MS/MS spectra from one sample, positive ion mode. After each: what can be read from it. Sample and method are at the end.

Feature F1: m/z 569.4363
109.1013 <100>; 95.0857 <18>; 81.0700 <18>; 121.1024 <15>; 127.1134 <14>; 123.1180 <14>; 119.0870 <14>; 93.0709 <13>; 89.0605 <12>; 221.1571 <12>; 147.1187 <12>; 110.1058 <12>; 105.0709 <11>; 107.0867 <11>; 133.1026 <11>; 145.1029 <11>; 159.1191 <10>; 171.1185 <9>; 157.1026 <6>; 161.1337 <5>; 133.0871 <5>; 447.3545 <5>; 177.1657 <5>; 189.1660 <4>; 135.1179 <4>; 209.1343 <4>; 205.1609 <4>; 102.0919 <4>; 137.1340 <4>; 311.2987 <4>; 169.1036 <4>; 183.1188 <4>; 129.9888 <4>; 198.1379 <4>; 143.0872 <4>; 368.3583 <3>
Low-mass fragments fit 109.1013 C8H13+, 105.0709 C8H9+, 95.0857 C7H11+, 93.0709 C7H9+, 89.0605 C4H9O2+, 81.0700 C6H9+. RT 6.7 min.

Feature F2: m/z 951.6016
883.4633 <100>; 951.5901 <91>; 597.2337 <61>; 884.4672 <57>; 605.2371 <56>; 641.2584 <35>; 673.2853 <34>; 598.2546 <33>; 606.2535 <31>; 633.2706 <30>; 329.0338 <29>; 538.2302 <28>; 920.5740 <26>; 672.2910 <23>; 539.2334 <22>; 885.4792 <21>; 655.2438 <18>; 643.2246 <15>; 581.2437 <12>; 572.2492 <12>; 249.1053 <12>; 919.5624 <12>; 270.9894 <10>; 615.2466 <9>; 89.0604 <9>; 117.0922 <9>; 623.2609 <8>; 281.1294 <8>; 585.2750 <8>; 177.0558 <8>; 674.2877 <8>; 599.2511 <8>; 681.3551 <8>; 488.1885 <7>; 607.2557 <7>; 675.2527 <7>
Low-mass fragments fit 89.0604 C4H9O2+. RT 6.7 min.

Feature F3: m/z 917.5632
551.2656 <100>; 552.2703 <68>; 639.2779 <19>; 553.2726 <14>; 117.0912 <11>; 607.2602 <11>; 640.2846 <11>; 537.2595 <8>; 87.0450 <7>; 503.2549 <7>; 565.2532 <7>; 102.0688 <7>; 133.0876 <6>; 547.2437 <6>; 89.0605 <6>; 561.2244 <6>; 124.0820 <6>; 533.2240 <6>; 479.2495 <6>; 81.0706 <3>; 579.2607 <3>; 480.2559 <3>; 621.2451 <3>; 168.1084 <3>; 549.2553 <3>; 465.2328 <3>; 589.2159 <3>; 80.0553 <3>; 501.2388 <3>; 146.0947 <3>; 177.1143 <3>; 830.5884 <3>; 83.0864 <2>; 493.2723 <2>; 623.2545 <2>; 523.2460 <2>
Low-mass fragments fit 89.0605 C4H9O2+, 87.0450 C4H7O2+. RT 6.6 min.

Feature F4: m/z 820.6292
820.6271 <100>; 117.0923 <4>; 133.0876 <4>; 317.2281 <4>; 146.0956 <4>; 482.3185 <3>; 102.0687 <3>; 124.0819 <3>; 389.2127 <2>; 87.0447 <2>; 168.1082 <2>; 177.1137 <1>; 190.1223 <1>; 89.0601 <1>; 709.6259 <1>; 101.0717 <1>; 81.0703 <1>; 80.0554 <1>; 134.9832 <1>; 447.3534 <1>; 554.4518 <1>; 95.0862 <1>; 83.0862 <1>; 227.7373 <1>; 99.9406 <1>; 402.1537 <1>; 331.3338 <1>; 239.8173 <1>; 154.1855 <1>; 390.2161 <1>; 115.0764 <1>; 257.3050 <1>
Composition C46H87NNaO9+; not identified further. Another ion of the same compound would help confirm this. RT 6.7 min.
Peaks: 81.0703: C6H9+; 83.0862: C6H11+; 87.0447: C4H7O2+; 95.0862: C7H11+; 115.0764: C6H11O2+; 146.0956: C10H12N+; 190.1223: C12H16NO+; 317.2281: C24H29+; 820.6271: C46H87NNaO9+ precursor

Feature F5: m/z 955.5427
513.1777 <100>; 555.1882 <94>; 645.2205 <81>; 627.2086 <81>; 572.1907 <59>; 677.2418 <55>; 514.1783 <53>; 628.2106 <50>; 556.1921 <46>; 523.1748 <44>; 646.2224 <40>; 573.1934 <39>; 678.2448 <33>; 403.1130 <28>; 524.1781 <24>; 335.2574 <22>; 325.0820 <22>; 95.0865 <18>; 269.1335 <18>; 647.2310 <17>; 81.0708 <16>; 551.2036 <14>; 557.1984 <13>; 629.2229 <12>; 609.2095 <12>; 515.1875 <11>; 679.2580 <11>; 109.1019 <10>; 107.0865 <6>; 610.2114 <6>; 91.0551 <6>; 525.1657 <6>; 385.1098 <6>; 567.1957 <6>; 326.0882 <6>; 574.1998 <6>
Low-mass fragments fit 109.1019 C8H13+, 107.0865 C8H11+, 95.0865 C7H11+, 91.0551 C7H7+, 81.0708 C6H9+. RT 6.7 min.

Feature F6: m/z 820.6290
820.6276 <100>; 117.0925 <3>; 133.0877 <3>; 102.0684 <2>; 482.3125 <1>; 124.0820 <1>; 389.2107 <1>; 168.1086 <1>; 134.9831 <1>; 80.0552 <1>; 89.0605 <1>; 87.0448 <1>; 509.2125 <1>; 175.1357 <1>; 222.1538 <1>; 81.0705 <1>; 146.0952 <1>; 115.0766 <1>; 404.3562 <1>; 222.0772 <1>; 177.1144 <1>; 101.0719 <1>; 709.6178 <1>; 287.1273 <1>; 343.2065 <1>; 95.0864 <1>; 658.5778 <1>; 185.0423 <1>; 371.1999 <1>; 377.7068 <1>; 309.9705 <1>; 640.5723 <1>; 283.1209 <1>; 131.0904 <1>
Composition C46H87NNaO9+; not identified further. Another ion of the same compound would help confirm this. RT 6.6 min.
Peaks: 81.0705: C6H9+; 87.0448: C4H7O2+; 95.0864: C7H11+; 175.1357: C12H17N+•; 185.0423: C6H10NaO5+; 222.0772: C11H12NO4+; 283.1209: C17H17NO3+•; 343.2065: C25H27O+; 482.3125: C26H44NO7+; 820.6276: C46H87NNaO9+ precursor

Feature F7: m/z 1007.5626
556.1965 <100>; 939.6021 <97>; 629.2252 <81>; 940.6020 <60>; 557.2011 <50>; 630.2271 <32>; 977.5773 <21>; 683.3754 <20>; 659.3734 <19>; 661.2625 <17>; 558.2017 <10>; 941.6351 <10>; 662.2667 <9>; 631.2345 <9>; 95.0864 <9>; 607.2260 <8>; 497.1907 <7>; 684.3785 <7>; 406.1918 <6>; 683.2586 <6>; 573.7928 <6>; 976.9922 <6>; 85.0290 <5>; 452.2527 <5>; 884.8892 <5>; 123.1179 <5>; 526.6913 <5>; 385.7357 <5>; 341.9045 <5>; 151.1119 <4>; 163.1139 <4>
Low-mass fragments fit 123.1179 C9H15+, 95.0864 C7H11+, 85.0290 C4H5O2+. RT 6.8 min.

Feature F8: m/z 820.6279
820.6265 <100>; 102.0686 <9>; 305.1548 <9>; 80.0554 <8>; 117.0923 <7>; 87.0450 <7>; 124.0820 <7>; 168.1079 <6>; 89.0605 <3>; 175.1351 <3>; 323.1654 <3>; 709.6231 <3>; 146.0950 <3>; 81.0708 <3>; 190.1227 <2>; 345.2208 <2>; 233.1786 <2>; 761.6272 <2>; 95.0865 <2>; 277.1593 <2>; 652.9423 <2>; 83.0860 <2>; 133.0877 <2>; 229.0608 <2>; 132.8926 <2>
Probably HexCer 40:2;O3, C46H87NO9, as [M+Na]+. Another ion of the same compound would help confirm this. RT 6.9 min.
Peaks: 81.0708: C6H9+; 83.0860: C6H11+; 87.0450: C4H7O2+; 95.0865: C7H11+; 146.0950: C8H13NNa+; 175.1351: C12H17N+•; 190.1227: C12H16NO+; 233.1786: C15H23NO+•; 277.1593: C20H21O+; 305.1548: C21H21O2+; 323.1654: C21H23O3+; 761.6272: C45H86NaO7+ (CHNO2 lost); 820.6265: C46H87NNaO9+ precursor

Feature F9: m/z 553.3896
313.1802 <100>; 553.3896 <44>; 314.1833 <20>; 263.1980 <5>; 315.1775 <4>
Likely formula C30H58O5S ([M+Na]+, ion C30H58NaO5S+). RT 6.6 min.
Structure candidates for C30H58O5S [M+Na]+, most likely first: Didodecyl 3,3'-sulphinylbispropionate, CCCCCCCCCCCCOC(=O)CC[S+]([O-])CCC(=O)OCCCCCCCCCCCC (0.37); something else (0.63)
Peaks: 263.1980: C15H28NaO2+; 313.1802: C15H30NaO3S+; 553.3896: C30H58NaO5S+ precursor

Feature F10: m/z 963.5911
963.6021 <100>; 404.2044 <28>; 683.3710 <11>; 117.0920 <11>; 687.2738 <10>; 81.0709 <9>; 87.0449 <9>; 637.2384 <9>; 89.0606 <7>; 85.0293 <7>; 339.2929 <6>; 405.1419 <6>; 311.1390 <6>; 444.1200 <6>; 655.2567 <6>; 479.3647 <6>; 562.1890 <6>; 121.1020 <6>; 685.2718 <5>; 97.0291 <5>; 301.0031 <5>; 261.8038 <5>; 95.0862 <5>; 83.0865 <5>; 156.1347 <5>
Low-mass fragments fit 121.1020 C9H13+, 117.0920 C6H13O2+, 97.0291 C5H5O2+, 95.0862 C7H11+, 89.0606 C4H9O2+, 87.0449 C4H7O2+, 85.0293 C4H5O2+, 83.0865 C6H11+, 81.0709 C6H9+. Often a marker: 89.0606 (polyethylene glycol unit); isomers are possible. RT 6.7 min.

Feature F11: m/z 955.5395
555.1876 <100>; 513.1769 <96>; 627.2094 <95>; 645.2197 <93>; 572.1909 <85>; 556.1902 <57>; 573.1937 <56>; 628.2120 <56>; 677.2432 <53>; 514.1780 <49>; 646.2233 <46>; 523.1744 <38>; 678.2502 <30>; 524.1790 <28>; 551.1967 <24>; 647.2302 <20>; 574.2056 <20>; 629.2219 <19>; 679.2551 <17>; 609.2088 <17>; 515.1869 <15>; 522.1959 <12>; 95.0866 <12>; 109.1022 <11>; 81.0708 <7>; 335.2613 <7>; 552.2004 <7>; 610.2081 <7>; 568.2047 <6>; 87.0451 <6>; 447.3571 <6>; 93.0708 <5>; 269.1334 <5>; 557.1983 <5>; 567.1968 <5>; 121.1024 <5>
Low-mass fragments fit 109.1022 C8H13+, 95.0866 C7H11+, 93.0708 C7H9+, 87.0451 C4H7O2+, 81.0708 C6H9+. RT 6.8 min.

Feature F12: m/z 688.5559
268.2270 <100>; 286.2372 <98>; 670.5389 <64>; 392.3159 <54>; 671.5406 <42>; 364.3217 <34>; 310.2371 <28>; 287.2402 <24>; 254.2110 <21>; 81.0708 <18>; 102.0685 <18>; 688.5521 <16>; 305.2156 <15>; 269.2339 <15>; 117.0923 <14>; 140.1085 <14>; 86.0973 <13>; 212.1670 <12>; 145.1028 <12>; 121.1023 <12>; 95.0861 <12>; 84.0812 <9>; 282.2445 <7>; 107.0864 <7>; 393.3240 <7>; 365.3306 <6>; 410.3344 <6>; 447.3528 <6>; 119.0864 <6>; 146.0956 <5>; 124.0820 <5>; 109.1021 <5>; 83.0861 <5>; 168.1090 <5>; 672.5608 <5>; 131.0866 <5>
Low-mass fragments fit 121.1023 C9H13+, 119.0864 C9H11+, 109.1021 C8H13+, 107.0864 C8H11+, 95.0861 C7H11+, 86.0973 C5H12N+, 84.0812 C5H10N+, 81.0708 C6H9+. RT 6.8 min.

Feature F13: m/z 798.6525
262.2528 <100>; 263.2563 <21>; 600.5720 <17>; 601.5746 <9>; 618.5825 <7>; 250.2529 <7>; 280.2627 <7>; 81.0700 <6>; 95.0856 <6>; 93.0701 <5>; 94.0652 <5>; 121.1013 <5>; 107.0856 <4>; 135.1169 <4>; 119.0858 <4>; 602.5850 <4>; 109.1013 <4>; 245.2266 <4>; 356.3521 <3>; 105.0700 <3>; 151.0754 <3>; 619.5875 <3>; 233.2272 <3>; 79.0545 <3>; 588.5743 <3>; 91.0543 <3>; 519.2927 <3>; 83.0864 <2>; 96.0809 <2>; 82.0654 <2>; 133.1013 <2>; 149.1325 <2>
A weak lead: HexCer 40:2;O3, C46H87NO9, [M+H]+. RT 6.6 min.
Peaks: 81.0700: C6H9+; 93.0701: C7H9+; 94.0652: C6H8N+; 95.0856: C7H11+; 107.0856: C8H11+; 109.1013: C8H13+; 119.0858: C9H11+; 121.1013: C9H13+; 135.1169: C10H15+; 250.2529: C17H32N+; 262.2528: C18H32N+; 280.2627: C18H34NO+; 600.5720: C40H74NO2+; 602.5850: C40H76NO2+; 618.5825: C40H76NO3+

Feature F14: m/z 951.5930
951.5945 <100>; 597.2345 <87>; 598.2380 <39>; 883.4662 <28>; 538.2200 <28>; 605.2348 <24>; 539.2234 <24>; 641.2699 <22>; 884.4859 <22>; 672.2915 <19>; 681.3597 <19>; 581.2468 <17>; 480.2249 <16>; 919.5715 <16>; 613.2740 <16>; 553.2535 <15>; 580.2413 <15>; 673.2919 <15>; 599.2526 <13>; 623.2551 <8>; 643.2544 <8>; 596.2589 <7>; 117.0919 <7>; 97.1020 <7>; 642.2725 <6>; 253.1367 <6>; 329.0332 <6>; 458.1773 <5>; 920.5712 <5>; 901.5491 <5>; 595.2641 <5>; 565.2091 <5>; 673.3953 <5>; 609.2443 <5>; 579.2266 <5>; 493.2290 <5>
Neutral losses: CH4O to 919.5715. Low-mass fragments fit 117.0919 C6H13O2+, 97.1020 C7H13+. RT 6.8 min.

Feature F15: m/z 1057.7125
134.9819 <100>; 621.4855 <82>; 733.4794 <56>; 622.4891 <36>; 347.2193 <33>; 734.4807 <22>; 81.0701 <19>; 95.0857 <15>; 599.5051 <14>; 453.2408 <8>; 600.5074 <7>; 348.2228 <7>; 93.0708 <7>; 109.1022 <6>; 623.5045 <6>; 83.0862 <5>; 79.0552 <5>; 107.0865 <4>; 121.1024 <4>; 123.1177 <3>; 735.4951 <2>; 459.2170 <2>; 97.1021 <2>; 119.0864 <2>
Low-mass fragments fit 109.1022 C8H13+, 95.0857 C7H11+, 93.0708 C7H9+, 83.0862 C6H11+, 81.0701 C6H9+. RT 6.9 min.

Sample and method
Organism: Zea mays with Bacillus subtilis
MS platform: Q-Exactive
Preparation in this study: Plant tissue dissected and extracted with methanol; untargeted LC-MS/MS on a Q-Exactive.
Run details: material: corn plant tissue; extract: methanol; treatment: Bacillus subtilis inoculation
Title: Corn-Bacillus Interaction V
